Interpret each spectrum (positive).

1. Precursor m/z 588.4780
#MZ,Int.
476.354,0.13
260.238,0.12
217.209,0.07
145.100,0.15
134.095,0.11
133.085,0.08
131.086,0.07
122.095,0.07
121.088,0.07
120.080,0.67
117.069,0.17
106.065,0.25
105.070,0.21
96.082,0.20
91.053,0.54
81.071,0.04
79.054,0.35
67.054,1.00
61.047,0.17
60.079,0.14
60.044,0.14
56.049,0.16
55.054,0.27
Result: Tentative formulas, best first: C40H62NO2+, score 0.68. Under C40H62NO2+: main product ions: 260.238 C18H30N+, 145.100 C11H13+, 131.086 C10H11+, 120.080 C8H10N+, 117.069 C9H9+, 106.065 C7H8N+, 105.070 C8H9+, 91.053 C7H7+, 79.054 C6H7+, 67.054 C5H7+, 60.044 C2H6NO+, 56.049 C3H6N+, 55.054 C4H7+. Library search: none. Retention 9.6 min.

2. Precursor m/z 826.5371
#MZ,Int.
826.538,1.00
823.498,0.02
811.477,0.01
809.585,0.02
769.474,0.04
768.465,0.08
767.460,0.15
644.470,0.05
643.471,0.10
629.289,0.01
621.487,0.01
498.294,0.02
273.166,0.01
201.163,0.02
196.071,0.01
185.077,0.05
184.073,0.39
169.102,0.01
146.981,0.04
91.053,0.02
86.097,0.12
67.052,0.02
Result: Ion formula probably C46H78NNaO8P+. This scan alone may not settle the call. (p = 0.73). Retention 9.7 min.
Annotated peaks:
  86.097 C5H12N+
  91.053 C7H7+
  146.981 C2H5NaO4P+
  201.163 C15H21+
  643.471 C43H63O4+
  767.460 C43H69NaO8P+ loss of C3H9N
  768.465 C43H70NaO8P+•
  769.474 C43H71NaO8P+ loss of C3H7N
  826.538 C46H78NNaO8P+ precursor

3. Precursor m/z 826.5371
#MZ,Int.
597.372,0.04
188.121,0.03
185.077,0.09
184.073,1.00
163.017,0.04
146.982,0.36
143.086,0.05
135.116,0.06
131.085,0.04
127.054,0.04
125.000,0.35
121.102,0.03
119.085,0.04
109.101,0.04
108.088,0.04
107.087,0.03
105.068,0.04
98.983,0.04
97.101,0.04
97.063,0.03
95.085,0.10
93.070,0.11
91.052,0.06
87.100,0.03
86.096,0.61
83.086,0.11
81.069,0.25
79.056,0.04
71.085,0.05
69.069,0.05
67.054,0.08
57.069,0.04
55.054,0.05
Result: Ion formula probably C46H78NNaO8P+. (p = 0.84). Retention 9.7 min.
Annotated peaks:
  55.054 C4H7+
  67.054 C5H7+
  69.069 C5H9+
  71.085 C5H11+
  81.069 C6H9+
  83.086 C6H11+
  86.096 C5H12N+
  93.070 C7H9+
  95.085 C7H11+
  109.101 C8H13+
  119.085 C9H11+
  135.116 C10H15+
  143.086 C11H11+
  146.982 C2H5NaO4P+

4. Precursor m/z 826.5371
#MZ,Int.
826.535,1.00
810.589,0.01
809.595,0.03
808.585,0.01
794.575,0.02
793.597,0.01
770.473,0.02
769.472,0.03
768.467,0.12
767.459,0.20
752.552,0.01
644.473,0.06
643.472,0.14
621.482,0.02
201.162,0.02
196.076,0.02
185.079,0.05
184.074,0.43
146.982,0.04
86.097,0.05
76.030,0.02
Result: Ion formula probably C46H78NNaO8P+. Class: Glycerophospholipids. This scan alone may not settle the call. (p = 0.73). Retention 9.7 min.
Annotated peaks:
  86.097 C5H12N+
  146.982 C2H5NaO4P+
  196.076 C13H10NO+
  643.472 C43H63O4+
  767.459 C43H69NaO8P+ loss of C3H9N
  768.467 C43H70NaO8P+•
  770.473 C42H70NNaO8P+ loss of C4H8
  826.535 C46H78NNaO8P+ precursor

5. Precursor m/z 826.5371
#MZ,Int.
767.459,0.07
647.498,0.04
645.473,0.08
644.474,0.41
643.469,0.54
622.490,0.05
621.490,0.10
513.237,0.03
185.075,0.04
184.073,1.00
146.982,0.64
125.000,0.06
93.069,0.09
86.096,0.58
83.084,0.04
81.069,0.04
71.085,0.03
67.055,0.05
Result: Ion formula probably C46H78NNaO8P+. This scan alone may not settle the call. (p = 0.85). Retention 9.7 min.
Annotated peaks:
  67.055 C5H7+
  86.096 C5H12N+
  93.069 C7H9+
  146.982 C2H5NaO4P+
  622.490 C35H70NNaO4P+
  644.474 C37H68NNaO4P+
  767.459 C43H69NaO8P+ loss of C3H9N

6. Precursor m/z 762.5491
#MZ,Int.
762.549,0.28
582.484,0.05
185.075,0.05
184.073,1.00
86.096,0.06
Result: Tentatively the lipid PC O-36:7 (C44H76NO7P, [M+H]+). (p = 0.62). Retention 9.7 min.
Annotated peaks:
  86.096 C5H12N+
  762.549 C44H77NO7P+ precursor

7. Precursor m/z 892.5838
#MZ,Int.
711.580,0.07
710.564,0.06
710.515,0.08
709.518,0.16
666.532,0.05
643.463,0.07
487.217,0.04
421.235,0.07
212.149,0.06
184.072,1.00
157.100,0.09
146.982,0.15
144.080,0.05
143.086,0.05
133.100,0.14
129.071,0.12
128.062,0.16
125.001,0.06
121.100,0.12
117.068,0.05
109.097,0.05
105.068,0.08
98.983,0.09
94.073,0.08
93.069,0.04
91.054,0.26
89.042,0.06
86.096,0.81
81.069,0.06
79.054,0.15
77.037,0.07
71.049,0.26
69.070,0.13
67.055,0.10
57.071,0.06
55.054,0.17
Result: Ion formula probably C51H84NNaO8P+. This ion alone may not settle the call. (p = 0.86). Retention 9.7 min.
Annotated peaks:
  55.054 C4H7+
  67.055 C5H7+
  69.070 C5H9+
  71.049 C4H7O+
  79.054 C6H7+
  81.069 C6H9+
  86.096 C5H12N+
  91.054 C7H7+
  93.069 C7H9+
  133.100 C10H13+
  144.080 C10H10N+
  146.982 C2H5NaO4P+
  157.100 C12H13+

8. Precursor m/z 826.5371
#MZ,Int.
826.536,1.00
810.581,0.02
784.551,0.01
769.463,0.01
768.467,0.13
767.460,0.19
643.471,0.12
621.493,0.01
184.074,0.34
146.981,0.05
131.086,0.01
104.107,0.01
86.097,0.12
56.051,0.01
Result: Ion formula probably C46H78NNaO8P+. Class: Glycerophospholipids. (p = 0.75). Retention 9.7 min.
Annotated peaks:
  86.097 C5H12N+
  146.981 C2H5NaO4P+
  643.471 C43H63O4+
  767.460 C43H69NaO8P+ loss of C3H9N
  768.467 C43H70NaO8P+•
  826.536 C46H78NNaO8P+ precursor

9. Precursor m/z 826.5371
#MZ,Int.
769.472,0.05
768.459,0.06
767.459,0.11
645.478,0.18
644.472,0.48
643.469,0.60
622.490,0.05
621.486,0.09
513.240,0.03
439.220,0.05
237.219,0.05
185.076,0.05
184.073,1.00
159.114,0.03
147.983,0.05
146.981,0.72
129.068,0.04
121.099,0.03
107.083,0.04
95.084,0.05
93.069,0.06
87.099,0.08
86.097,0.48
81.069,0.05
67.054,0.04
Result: Ion formula probably C46H78NNaO8P+. (p = 0.84). Retention 9.7 min.
Annotated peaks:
  67.054 C5H7+
  81.069 C6H9+
  86.097 C5H12N+
  93.069 C7H9+
  146.981 C2H5NaO4P+
  237.219 C14H30NaO+
  622.490 C35H70NNaO4P+
  767.459 C43H69NaO8P+ loss of C3H9N
  768.459 C42H68NNaO8P+ loss of C4H10
  769.472 C43H71NaO8P+ loss of C3H7N

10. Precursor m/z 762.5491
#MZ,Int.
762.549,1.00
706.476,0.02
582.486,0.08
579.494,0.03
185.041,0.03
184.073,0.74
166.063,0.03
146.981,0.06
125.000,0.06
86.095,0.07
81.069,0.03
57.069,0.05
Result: Losses from the precursor: C6H12O6 to 582.486. Fragments with one fitting formula: 57.069 C4H9+. Formula: undetermined. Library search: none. Retention 9.8 min.

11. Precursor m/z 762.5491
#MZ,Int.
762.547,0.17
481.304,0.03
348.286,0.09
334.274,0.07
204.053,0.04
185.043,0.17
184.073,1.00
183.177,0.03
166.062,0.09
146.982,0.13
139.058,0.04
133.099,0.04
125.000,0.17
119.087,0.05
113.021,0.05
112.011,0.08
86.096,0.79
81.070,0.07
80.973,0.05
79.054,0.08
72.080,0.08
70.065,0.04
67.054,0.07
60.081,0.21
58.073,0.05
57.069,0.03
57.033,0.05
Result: Fragments with one fitting formula: 86.096 C5H12N+, 81.070 C6H9+, 79.054 C6H7+, 72.080 C4H10N+, 67.054 C5H7+, 60.081 C3H10N+. Formula: undetermined. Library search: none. Retention 9.8 min.

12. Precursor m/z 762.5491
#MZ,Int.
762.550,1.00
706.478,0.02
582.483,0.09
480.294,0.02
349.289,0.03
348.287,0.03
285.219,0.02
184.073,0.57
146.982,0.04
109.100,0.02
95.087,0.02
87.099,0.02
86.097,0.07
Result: Losses from the precursor: C6H12O6 to 582.483. Fragments with one fitting formula: 86.097 C5H12N+. Formula: undetermined. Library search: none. Retention 9.8 min.

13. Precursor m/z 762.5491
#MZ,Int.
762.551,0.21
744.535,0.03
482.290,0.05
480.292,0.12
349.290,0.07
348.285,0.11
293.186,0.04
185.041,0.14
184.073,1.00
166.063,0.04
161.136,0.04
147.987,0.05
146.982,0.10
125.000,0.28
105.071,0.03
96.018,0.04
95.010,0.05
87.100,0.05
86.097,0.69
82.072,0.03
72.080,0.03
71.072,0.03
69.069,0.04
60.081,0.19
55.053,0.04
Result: Fragments with one fitting formula: 86.097 C5H12N+, 60.081 C3H10N+. Formula: undetermined. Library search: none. Retention 9.8 min.

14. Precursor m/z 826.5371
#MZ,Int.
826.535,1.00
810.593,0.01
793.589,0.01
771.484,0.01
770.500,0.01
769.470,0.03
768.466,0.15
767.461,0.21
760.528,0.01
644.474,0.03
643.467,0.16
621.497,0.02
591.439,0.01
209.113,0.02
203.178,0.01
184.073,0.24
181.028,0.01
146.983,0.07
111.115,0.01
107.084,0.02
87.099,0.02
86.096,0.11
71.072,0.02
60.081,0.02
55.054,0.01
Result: Ion formula probably C46H78NNaO8P+. Class: Glycerophospholipids. This scan alone may not settle the call. (p = 0.89). Retention 9.8 min.
Annotated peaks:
  55.054 C4H7+
  60.081 C3H10N+
  86.096 C5H12N+
  146.983 C4H4O4P+
  203.178 C15H23+
  209.113 C10H18NaO3+
  644.474 C37H68NNaO4P+
  760.528 C44H75NO7P+ loss of C2H3NaO
  767.461 C43H69NaO8P+ loss of C3H9N
  768.466 C43H70NaO8P+•
  826.535 C46H78NNaO8P+ precursor

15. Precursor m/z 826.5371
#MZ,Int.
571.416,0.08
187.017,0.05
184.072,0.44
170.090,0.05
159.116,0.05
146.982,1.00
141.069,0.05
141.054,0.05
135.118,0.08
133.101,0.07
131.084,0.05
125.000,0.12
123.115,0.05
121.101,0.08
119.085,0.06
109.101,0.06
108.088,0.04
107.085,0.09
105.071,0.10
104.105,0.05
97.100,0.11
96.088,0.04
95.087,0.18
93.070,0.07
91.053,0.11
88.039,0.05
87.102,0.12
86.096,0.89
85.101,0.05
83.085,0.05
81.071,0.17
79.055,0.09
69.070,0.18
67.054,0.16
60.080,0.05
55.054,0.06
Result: Likely formula C46H78NO8P ([M+Na]+, ion C46H78NNaO8P+). This scan alone may not settle the call. (p = 0.84). Retention 9.8 min.
Annotated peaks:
  55.054 C4H7+
  60.080 C3H10N+
  67.054 C5H7+
  69.070 C5H9+
  79.055 C6H7+
  83.085 C6H11+
  85.101 C6H13+
  86.096 C5H12N+
  88.039 C3H6NO2+
  93.070 C7H9+
  107.085 C8H11+
  109.101 C8H13+
  119.085 C9H11+
  121.101 C9H13+
  133.101 C10H13+
  141.054 C7H9O3+
  141.069 C11H9+
  146.982 C2H5NaO4P+
  159.116 C12H15+

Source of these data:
Sample origin: Tunicata
Mass spectrometer: 6545 Q-TOF LC/MS
Preparation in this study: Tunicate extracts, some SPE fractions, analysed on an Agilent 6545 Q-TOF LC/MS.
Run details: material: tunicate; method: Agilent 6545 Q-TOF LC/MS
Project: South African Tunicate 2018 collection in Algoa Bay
